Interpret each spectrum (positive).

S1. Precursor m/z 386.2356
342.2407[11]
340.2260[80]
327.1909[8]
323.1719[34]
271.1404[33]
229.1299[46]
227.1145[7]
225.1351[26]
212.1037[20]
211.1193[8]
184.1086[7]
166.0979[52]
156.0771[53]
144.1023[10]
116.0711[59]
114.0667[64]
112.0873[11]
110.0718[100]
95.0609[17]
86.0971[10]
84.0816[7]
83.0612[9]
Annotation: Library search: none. No formula scored well. Small ions: 166.0979 C8H12N3O+, 156.0771 C6H10N3O2+, 144.1023 C7H14NO2+, 116.0711 C5H10NO2+, 95.0609 C5H7N2+, 86.0971 C5H12N+, 84.0816 C5H10N+, 83.0612 C4H7N2+. Observed at 2.8 min.

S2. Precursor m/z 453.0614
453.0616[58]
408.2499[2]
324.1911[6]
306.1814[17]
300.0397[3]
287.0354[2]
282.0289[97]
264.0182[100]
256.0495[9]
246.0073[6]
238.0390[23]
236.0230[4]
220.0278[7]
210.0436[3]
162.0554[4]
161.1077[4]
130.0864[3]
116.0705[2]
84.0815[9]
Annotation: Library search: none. Formula candidates: C18H17N2O10S+ 0.32. Small ions: 84.0815 C5H10N+. Observed at 2.9 min.

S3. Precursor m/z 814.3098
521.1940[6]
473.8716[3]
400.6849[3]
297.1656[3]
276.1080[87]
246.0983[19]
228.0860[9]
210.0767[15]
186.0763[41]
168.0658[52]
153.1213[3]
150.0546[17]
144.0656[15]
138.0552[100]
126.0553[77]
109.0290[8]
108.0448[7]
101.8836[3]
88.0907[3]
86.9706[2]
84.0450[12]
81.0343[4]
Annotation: Ion C32H52N3O21+, likely [M+H]+ of C32H51N3O21; structure open. Class: Organooxygen compounds. Confidence 0.88. Observed at 2.9 min.
Assigned peaks: 276.1080: C11H18NO7+; 246.0983: C10H16NO6+; 210.0767: C10H12NO4+; 186.0763: C8H12NO4+; 168.0658: C8H10NO3+; 150.0546: C8H8NO2+; 144.0656: C6H10NO3+; 138.0552: C7H8NO2+; 126.0553: C6H8NO2+; 109.0290: C6H5O2+; 108.0448: C6H6NO+; 84.0450: C4H6NO+; 81.0343: C5H5O+

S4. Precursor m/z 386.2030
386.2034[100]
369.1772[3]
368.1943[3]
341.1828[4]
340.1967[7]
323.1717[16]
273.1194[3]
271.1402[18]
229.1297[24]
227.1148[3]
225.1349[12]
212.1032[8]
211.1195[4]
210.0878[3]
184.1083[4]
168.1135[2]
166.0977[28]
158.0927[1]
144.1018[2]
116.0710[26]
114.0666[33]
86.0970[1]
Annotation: Ion C16H28N5O6+, likely [M+H]+ of C16H27N5O6; structure open. Class: Carboxylic acids and derivatives. Confidence 0.84. Observed at 2.9 min.
Assigned peaks: 386.2034: C16H28N5O6+ (precursor); 369.1772: C16H25N4O6+ (NH3 lost); 368.1943: C16H26N5O5+ (H2O lost); 341.1828: C15H25N4O5+ (CH3NO lost); 323.1717: C15H23N4O4+ (CH5NO2 lost); 273.1194: C10H17N4O5+ (C6H11NO lost); 271.1402: C11H19N4O4+ (C5H9NO2 lost); 229.1297: C9H17N4O3+ (C7H11NO3 lost); 227.1148: C9H15N4O3+ (C7H13NO3 lost); 212.1032: C9H14N3O3+ (C7H14N2O3 lost); 211.1195: C9H15N4O2+ (C7H13NO4 lost); 210.0878: C9H12N3O3+ (C7H16N2O3 lost); 184.1083: C8H14N3O2+; 168.1135: C8H14N3O+; 166.0977: C8H12N3O+; 158.0927: C6H12N3O2+; 144.1018: C7H14NO2+; 116.0710: C5H10NO2+; 114.0666: C4H8N3O+; 86.0970: C5H12N+

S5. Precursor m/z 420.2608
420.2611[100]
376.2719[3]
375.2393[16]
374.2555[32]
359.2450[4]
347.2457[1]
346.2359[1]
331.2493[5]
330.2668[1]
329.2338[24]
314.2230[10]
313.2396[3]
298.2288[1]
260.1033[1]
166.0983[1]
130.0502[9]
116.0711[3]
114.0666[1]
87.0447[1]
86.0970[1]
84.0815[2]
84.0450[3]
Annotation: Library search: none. Formula candidates: C20H38NO8+ 0.62. Assuming C20H38NO8+: assigned ions: 376.2719 C19H38NO6+, 375.2393 C19H35O7+, 374.2555 C19H36NO6+, 359.2450 C19H35O6+, 331.2493 C18H35O5+, 329.2338 C18H33O5+, 313.2396 C18H33O4+, 130.0502 C5H8NO3+, 116.0711 C5H10NO2+, 84.0815 C5H10N+, 84.0450 C4H6NO+. Mass differences fit CH3NO to 375.2393, CH2O2 to 374.2555. Observed at 2.9 min.

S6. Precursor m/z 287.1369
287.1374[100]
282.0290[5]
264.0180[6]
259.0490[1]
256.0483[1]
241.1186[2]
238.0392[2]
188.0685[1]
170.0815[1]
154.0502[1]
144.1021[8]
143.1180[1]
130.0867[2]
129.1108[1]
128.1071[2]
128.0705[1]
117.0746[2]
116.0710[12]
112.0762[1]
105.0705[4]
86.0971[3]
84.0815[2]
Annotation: Tentatively Vorinostat, O=C(CCCCCCC(=O)Nc1ccccc1)NO (C14H20N2O3, [M+Na]+). Confidence 0.58. Observed at 2.9 min.
Chance of each structure for C14H20N2O3 [M+Na]+: Vorinostat, O=C(CCCCCCC(=O)Nc1ccccc1)NO, p=58%; Propacetamol, CCN(CC)CC(=O)Oc1ccc(NC(C)=O)cc1, p=11%; something else, p=31%
Assigned peaks: 287.1374: C14H20N2NaO3+ (precursor); 188.0685: C9H11NNaO2+ (C5H9NO lost); 170.0815: C8H12NO3+ (C6H8NNa lost); 154.0502: C7H8NO3+ (C7H12NNa lost); 144.1021: C7H14NO2+ (C7H6NNaO lost); 143.1180: C7H15N2O+ (C7H5NaO2 lost); 130.0867: C6H12NO2+ (C8H8NNaO lost); 128.1071: C7H14NO+ (C7H6NNaO2 lost); 128.0705: C6H10NO2+ (C8H10NNaO lost); 116.0710: C5H10NO2+ (C9H10NNaO lost); 112.0762: C6H10NO+ (C8H10NNaO2 lost); 105.0705: C8H9+ (C6H11N2NaO3 lost); 86.0971: C5H12N+; 84.0815: C5H10N+

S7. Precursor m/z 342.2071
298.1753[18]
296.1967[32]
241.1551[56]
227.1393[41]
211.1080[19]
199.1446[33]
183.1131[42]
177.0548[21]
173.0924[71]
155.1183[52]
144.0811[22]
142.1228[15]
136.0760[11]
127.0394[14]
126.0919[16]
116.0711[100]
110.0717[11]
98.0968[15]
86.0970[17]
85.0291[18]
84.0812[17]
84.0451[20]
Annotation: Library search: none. No formula scored well. Small ions: 155.1183 C8H15N2O+, 144.0811 C10H10N+, 136.0760 C8H10NO+, 127.0394 C6H7O3+, 126.0919 C7H12NO+, 116.0711 C5H10NO2+, 98.0968 C6H12N+, 86.0970 C5H12N+, 85.0291 C4H5O2+, 84.0812 C5H10N+, 84.0451 C4H6NO+. Possible markers: 86.0970 (leucine or isoleucine immonium), 84.0812 (lysine or pipecolate immonium), 84.0451 (glutamate or glutamine fragment). Observed at 2.9 min.

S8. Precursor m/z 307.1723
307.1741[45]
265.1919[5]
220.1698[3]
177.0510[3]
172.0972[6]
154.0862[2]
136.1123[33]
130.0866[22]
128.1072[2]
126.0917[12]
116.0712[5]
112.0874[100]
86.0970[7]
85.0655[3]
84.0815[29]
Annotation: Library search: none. No formula scored well. Small ions: 136.1123 C9H14N+, 86.0970 C5H12N+, 84.0815 C5H10N+. Possible markers: 84.0815 (lysine or pipecolate immonium). Observed at 2.9 min.

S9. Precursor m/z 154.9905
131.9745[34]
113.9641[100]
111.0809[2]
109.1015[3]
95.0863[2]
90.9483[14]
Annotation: Likely iron adduct ion: FeC4H7N2O+. Confidence 0.92. Observed at 2.9 min.

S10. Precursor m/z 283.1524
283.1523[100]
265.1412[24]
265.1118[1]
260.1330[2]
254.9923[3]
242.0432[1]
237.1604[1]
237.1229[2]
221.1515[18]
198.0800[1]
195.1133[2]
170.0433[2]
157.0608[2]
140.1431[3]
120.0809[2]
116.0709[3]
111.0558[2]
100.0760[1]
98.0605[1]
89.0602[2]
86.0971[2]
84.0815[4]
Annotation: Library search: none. Formula candidates: C11H19N6O3+ 0.56. The first would be C11H18N6O3 as [M+H]+. Assuming C11H19N6O3+: peaks explained: 265.1412 C11H17N6O2+, 221.1515 C10H17N6+, 157.0608 C6H9N2O3+, 120.0809 C8H10N+, 116.0709 C5H10NO2+, 111.0558 C5H7N2O+, 100.0760 C5H10NO+, 98.0605 C5H8NO+, 86.0971 C5H12N+, 84.0815 C5H10N+. Mass differences fit H2O to 265.1412. Observed at 2.9 min.

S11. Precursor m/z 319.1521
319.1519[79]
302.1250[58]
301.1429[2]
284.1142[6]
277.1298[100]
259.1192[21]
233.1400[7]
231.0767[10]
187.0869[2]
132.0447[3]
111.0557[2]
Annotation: Best ion formula, uncertain: C14H19N6O3+. Confidence 0.77. Observed at 3.0 min.
Assigned peaks: 319.1519: C14H19N6O3+ (precursor); 302.1250: C14H16N5O3+ (NH3 lost); 284.1142: C14H14N5O2+ (H2O + NH3 lost); 277.1298: C13H17N4O3+ (CH2N2 lost); 259.1192: C13H15N4O2+ (CH4N2O lost); 233.1400: C12H17N4O+ (C2H2N2O2 lost); 231.0767: C12H11N2O3+ (C2H8N4 lost)

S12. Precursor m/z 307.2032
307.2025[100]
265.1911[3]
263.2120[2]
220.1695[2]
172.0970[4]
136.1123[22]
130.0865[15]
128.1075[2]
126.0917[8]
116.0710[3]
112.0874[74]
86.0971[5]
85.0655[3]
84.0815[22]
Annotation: Ion C17H27N2O3+, likely [M+H]+ of C17H26N2O3; structure open. Observed at 3.0 min.

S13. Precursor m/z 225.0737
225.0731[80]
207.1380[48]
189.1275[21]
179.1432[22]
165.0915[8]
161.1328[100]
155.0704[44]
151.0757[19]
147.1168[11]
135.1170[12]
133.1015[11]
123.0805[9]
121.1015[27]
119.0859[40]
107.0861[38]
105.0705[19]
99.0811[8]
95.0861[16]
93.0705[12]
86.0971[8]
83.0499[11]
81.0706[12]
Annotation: Best ion formula, uncertain: C9H14NaO5+. This spectrum alone may not be enough to confirm it. Confidence 0.68. Observed at 3.0 min.
Assigned peaks: 225.0731: C9H14NaO5+ (precursor); 155.0704: C8H11O3+ (CH3NaO2 lost); 151.0757: C9H11O2+ (H3NaO3 lost); 123.0805: C8H11O+ (CH3NaO4 lost); 107.0861: C8H11+ (CH3NaO5 lost); 105.0705: C8H9+ (CH5NaO5 lost); 99.0811: C6H11O+ (C3H3NaO4 lost); 95.0861: C7H11+ (C2H3NaO5 lost); 93.0705: C7H9+ (C2H5NaO5 lost); 83.0499: C5H7O+ (C4H7NaO4 lost); 81.0706: C6H9+ (C3H5NaO5 lost)

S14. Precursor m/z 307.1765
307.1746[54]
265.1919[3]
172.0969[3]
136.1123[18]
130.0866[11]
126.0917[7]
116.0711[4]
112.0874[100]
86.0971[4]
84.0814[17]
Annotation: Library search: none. Formula candidates: C15H23N4O3+ 0.77. The first would be C15H22N4O3 as [M+H]+. Assuming C15H23N4O3+: fragment formulas: 136.1123 C9H14N+, 130.0866 C6H12NO2+, 126.0917 C7H12NO+, 112.0874 C5H10N3+, 84.0814 C5H10N+. Observed at 3.0 min.

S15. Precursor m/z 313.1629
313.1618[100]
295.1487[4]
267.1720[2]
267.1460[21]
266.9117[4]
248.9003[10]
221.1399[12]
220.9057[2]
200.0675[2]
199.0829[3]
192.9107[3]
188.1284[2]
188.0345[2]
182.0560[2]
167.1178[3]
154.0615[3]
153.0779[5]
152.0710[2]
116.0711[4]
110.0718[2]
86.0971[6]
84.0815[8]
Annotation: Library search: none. No formula scored well. Small ions: 154.0615 C6H8N3O2+, 152.0710 C8H10NO2+, 116.0711 C5H10NO2+, 86.0971 C5H12N+, 84.0815 C5H10N+. Possible markers: 86.0971 (leucine or isoleucine immonium), 84.0815 (lysine or pipecolate immonium). Observed at 3.0 min.

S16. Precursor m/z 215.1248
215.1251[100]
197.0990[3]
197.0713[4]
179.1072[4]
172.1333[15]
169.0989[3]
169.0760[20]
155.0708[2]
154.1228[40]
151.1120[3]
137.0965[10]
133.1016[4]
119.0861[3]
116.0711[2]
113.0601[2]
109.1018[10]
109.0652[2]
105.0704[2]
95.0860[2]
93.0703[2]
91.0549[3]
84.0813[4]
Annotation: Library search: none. No formula scored well. Observed at 3.0 min.

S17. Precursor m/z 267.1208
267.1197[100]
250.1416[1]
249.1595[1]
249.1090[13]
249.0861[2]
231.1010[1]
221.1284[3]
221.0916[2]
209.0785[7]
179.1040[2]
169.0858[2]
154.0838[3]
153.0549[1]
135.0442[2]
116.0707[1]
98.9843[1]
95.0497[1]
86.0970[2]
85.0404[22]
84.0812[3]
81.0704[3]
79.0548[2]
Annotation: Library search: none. Formula candidates: C10H15N6O3+ 0.67. The first would be C10H14N6O3 as [M+H]+. Assuming C10H15N6O3+: assigned ions: 249.1090 C10H13N6O2+, 209.0785 C7H9N6O2+, 179.1040 C7H11N6+, 116.0707 C5H10NO2+, 95.0497 C6H7O+, 86.0970 C5H12N+, 85.0404 C3H5N2O+, 84.0812 C5H10N+, 81.0704 C6H9+, 79.0548 C6H7+. Observed at 3.0 min.

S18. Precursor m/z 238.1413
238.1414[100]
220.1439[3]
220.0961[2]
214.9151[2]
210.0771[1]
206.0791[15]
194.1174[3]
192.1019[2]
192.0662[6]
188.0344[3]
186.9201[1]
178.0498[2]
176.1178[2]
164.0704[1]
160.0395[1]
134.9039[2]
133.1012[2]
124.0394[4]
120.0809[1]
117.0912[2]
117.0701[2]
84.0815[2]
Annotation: The ion is C11H21NNaO3+. This ion alone may not settle the call. Observed at 3.0 min.

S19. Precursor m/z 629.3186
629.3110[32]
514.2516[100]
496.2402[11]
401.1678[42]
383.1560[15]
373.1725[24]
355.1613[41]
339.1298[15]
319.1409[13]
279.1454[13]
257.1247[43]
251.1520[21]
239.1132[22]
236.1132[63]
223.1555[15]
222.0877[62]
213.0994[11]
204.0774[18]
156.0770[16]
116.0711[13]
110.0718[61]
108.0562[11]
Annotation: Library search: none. No formula scored well. Small ions: 156.0770 C6H10N3O2+, 116.0711 C5H10NO2+. Observed at 3.1 min.

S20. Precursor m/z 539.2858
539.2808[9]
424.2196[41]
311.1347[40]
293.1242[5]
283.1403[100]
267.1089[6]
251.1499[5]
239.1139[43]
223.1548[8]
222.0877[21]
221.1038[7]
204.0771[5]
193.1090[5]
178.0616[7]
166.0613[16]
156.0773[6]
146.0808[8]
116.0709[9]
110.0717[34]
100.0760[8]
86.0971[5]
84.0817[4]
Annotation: Best ion formula, uncertain: C24H39N6O8+. Confidence 0.59. Observed at 3.1 min.
Assigned peaks: 539.2808: C24H39N6O8+ (precursor); 424.2196: C19H30N5O6+ (C5H9NO2 lost); 311.1347: C13H19N4O5+; 222.0877: C10H12N3O3+; 221.1038: C10H13N4O2+; 204.0771: C10H10N3O2+; 193.1090: C9H13N4O+; 178.0616: C8H8N3O2+; 166.0613: C7H8N3O2+; 156.0773: C6H10N3O2+; 146.0808: C6H12NO3+; 116.0709: C5H10NO2+; 110.0717: C5H8N3+; 100.0760: C5H10NO+; 86.0971: C5H12N+; 84.0817: C5H10N+

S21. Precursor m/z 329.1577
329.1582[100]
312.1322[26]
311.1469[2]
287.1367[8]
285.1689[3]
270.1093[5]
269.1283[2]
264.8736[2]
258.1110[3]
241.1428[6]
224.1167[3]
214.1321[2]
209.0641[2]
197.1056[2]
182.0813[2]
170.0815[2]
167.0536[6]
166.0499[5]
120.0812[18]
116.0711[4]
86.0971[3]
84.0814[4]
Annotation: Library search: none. Formula candidates: C15H22N4NaO3+ 0.11. Mass differences fit NH3 to 312.1322, CO2 to 285.1689. Small ions: 120.0812 C8H10N+, 116.0711 C5H10NO2+, 86.0971 C5H12N+, 84.0814 C5H10N+. Possible markers: 120.0812 (phenylalanine immonium). Observed at 3.1 min.

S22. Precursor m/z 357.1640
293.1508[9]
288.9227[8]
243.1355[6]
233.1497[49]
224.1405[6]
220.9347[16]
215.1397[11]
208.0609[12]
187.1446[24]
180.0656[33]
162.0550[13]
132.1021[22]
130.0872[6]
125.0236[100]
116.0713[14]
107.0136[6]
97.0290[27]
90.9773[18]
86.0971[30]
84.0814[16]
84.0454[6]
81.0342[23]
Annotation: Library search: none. Formula candidates: C14H26N2NaO7+ 0.17. Small ions: 132.1021 C6H14NO2+, 130.0872 C6H12NO2+, 125.0236 C6H5O3+, 116.0713 C5H10NO2+, 97.0290 C5H5O2+, 86.0971 C5H12N+, 84.0814 C5H10N+, 84.0454 C4H6NO+, 81.0342 C5H5O+. Possible markers: 86.0971 (leucine or isoleucine immonium), 84.0814 (lysine or pipecolate immonium). Observed at 3.1 min.

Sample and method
Organism or sample type: Mus musculus
MS platform: Q Exactive
Study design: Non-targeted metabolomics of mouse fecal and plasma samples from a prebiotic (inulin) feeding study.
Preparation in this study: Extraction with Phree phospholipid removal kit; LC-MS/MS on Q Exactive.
Extract: Phree phospholipid removal kit
Material: feces
Treatment: inulin prebiotic
Project: Plasma and Fecal Samples
